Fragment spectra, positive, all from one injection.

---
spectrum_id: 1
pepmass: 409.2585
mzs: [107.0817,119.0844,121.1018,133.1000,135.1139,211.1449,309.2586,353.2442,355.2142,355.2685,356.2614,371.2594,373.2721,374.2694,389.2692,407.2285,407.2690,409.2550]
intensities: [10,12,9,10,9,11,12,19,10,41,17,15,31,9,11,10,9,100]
Ion formula probably C23H37O6+. Much of the strong signal is not assigned to this ion. Observed at 348 s.

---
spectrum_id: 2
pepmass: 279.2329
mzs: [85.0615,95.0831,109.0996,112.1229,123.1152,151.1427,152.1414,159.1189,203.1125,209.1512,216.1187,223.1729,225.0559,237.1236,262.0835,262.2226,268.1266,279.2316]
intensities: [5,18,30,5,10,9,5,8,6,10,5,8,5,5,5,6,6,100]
The ion is C18H31O2+. A better scan would help confirm this. Observed at 348 s.

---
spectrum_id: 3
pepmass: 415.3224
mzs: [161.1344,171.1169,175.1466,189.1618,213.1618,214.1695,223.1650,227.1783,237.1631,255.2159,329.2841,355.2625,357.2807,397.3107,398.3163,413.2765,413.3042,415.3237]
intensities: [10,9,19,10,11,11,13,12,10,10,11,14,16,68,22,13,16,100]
Neutral losses: H2O to 397.3107. Fragments with one fitting formula: 171.1169 C13H15+. Observed at 348 s.

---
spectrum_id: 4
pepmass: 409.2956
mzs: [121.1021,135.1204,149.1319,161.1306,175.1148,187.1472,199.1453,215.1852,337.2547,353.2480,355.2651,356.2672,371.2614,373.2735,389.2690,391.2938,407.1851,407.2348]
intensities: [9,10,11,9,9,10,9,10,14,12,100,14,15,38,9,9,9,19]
The ion is C24H41O5+. Observed at 349 s.

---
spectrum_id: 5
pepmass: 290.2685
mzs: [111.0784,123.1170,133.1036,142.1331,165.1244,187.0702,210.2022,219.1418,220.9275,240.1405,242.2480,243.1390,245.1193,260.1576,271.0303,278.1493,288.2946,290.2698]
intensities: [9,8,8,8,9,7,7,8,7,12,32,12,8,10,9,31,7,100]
Ion formula probably C16H36NO3+. A better scan would help confirm this. Observed at 349 s.

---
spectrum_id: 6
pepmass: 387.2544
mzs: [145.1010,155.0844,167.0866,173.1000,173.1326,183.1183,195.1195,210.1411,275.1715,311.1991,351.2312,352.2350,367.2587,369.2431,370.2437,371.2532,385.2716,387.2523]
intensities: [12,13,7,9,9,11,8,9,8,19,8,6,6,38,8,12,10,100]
Ion formula probably C24H35O4+. Observed at 350 s.

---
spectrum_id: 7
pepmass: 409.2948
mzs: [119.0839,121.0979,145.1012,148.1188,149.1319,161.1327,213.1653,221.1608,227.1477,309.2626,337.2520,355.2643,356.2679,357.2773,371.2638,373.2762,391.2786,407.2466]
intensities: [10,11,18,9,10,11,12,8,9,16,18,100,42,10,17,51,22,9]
The ion is C24H41O5+. Observed at 350 s.

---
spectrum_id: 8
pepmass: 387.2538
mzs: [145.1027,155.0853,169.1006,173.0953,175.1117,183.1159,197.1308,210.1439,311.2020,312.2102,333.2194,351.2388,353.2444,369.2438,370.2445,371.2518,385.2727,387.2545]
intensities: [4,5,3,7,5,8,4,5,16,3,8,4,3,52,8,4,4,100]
Fragments with one fitting formula: 169.1006 C13H13+, 155.0853 C12H11+. Observed at 350 s.

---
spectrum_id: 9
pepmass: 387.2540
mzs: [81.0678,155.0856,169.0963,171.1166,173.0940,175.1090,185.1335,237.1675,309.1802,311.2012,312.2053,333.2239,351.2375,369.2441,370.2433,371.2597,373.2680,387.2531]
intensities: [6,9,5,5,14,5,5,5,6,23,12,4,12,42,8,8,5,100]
Ion formula probably C24H35O4+. Observed at 352 s.

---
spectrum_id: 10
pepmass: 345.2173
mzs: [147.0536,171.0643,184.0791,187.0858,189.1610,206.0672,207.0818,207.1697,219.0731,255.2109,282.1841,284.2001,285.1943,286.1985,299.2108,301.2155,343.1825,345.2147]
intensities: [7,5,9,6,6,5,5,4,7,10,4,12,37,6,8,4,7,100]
C20H29N2O3+; most likely C20H28N2O3 as [M+H]+. No structure assigned. Observed at 352 s.
Fragment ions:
345.2147 = C20H29N2O3+ (precursor)
299.2108 = C19H27N2O+ loss of CH2O2
285.1943 = C18H25N2O+ loss of C2H4O2
284.2001 = C19H26NO+ loss of CH3NO2
282.1841 = C19H24NO+ loss of CH5NO2
255.2109 = C19H27+ loss of CH2N2O3
207.1697 = C9H23N2O3+
206.0672 = C10H10N2O3+•
187.0858 = C11H11N2O+

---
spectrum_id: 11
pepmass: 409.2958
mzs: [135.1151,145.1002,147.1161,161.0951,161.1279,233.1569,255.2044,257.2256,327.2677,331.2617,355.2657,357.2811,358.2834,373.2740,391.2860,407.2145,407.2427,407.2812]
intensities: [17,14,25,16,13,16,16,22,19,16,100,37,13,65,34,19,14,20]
The ion is C24H41O5+. Observed at 352 s.

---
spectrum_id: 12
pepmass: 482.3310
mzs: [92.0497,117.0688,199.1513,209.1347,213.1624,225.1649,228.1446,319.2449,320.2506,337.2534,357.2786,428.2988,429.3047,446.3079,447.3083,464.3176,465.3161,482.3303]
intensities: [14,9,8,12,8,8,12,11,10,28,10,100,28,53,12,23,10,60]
Tentatively CSCCNC(=O)CCC(C)C1CCC2C3C(O)CC4CC(O)CCC4(C)C3CC(O)C12C or a related isomer (C27H47NO4S, [M+H]+). Class: Steroids and steroid derivatives. Observed at 355 s.
Fragment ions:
482.3303 = C27H48NO4S+ (precursor)
464.3176 = C27H46NO3S+ loss of H2O
446.3079 = C27H44NO2S+ loss of 2 H2O
428.2988 = C27H42NOS+ loss of 3 H2O
357.2786 = C24H37O2+
319.2449 = C21H35S+
213.1624 = C16H21+
209.1347 = C13H21S+
199.1513 = C12H23S+
117.0688 = C9H9+
92.0497 = C6H6N+
Possible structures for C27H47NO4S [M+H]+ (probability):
CSCCNC(=O)CCC(C)C1CCC2C3C(O)CC4CC(O)CCC4(C)C3CC(O)C12C: 0.41
CSCCNC(=O)CCC(C)C1CCC2C3C(O)C(O)C4CC(O)CCC4(C)C3CCC12C: 0.12
something else: 0.47

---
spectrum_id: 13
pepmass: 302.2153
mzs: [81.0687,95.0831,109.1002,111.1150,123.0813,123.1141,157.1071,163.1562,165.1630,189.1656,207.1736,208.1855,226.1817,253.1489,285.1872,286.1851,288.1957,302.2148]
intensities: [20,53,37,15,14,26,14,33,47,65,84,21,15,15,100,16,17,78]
Ion formula probably C16H32NO2S+. Observed at 358 s.

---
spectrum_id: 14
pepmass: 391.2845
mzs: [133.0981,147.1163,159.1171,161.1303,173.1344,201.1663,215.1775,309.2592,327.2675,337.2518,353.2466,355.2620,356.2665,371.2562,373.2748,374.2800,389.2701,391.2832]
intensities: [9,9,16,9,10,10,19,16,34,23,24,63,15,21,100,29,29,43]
The ion is C24H39O4+. A better scan would help confirm this. Observed at 359 s.

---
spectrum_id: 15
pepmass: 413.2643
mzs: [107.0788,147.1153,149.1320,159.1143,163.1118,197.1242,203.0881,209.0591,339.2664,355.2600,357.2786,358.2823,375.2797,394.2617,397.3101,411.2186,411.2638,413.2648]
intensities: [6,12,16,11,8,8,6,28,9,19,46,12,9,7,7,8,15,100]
Ion formula probably C24H38NaO4+. A better scan would help confirm this. Observed at 362 s.

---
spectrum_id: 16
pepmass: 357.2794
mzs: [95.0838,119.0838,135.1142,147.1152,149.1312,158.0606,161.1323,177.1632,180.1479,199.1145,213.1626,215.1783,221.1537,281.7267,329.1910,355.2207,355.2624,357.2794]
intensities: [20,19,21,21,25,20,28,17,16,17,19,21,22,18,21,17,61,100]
Ion formula probably C24H37O2+. Much of the strong signal is not assigned to this ion. Observed at 365 s.

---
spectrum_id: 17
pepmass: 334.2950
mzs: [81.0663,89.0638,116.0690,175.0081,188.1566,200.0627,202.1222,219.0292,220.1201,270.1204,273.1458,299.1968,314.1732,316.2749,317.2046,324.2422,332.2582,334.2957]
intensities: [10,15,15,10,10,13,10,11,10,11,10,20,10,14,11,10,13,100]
Ion formula probably C18H40NO4+. A better scan would help confirm this. Much of the strong signal is not assigned to this ion. Observed at 366 s.

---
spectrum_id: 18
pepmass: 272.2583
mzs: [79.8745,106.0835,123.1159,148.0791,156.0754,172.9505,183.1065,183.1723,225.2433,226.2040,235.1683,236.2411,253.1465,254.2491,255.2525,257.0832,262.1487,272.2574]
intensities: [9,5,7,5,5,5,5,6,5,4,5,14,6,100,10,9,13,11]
Ion formula probably C16H34NO2+. Observed at 367 s.

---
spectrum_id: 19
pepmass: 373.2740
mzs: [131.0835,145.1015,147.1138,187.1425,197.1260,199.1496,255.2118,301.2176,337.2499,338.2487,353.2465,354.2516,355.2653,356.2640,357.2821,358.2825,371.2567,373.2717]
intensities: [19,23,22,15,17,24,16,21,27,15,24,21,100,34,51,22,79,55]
The ion is C24H37O3+. Observed at 368 s.

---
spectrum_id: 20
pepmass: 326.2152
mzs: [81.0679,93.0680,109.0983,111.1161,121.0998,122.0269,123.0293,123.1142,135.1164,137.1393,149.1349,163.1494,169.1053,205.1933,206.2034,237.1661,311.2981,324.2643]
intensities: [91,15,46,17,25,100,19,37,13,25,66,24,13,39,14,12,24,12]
Ion formula probably C18H32NO2S+. Much of the strong signal is not assigned to this ion. Observed at 369 s.

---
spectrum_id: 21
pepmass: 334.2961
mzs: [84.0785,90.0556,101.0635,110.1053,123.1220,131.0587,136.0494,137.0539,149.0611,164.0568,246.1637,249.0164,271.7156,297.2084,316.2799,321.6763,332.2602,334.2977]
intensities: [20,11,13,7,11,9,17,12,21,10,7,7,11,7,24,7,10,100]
No confident match or formula. Observed at 369 s.

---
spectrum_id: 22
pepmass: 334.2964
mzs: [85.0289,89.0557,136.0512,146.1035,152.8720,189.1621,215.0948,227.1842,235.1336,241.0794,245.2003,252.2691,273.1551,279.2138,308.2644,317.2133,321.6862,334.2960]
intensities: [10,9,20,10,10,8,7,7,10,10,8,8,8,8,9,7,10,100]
Ion formula probably C18H40NO4+. A better scan would help confirm this. Observed at 370 s.

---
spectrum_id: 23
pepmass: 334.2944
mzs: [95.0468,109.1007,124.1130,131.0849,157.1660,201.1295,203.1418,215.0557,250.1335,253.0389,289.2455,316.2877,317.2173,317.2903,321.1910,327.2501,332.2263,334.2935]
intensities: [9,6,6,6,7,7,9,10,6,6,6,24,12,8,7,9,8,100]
Ion formula probably C18H40NO4+. A better scan would help confirm this. Observed at 371 s.

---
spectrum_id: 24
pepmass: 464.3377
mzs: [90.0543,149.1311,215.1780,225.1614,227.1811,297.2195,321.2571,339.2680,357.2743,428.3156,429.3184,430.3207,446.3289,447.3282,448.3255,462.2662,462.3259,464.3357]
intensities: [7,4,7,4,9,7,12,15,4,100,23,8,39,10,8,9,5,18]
Tentatively Ala-DCA, CC(NC(=O)CCC(C)C1CCC2C3CCC4CC(O)CCC4(C)C3CC(O)C12C)C(=O)O or a related isomer (C27H45NO5, [M+H]+). Class: Steroids and steroid derivatives. A better scan would help confirm this. Observed at 372 s.
Fragment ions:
464.3357 = C27H46NO5+ (precursor)
428.3156 = C27H42NO3+ loss of 2 H2O
339.2680 = C24H35O+
321.2571 = C24H33+
215.1780 = C16H23+
149.1311 = C11H17+
90.0543 = C3H8NO2+

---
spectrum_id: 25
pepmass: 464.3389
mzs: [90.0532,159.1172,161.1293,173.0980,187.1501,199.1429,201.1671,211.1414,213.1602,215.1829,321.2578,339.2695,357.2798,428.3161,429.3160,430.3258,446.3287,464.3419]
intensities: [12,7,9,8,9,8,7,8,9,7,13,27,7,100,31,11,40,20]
C27H46NO5+; most likely C27H45NO5 as [M+H]+. No structure assigned. Observed at 373 s.

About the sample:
Organism: Mus musculus
Mass spectrometer: maXis
This injection: material: feces; method: reverse phase C18, ESI positive, maXis Impact HD; strain: C57Bl/6; genotype: Iga knockout; treatment: high-fat diet; health: NASH, HCC, no IgA; antibiotics: none; time: 11 months; extract: ethanol-water (9:1)
Study: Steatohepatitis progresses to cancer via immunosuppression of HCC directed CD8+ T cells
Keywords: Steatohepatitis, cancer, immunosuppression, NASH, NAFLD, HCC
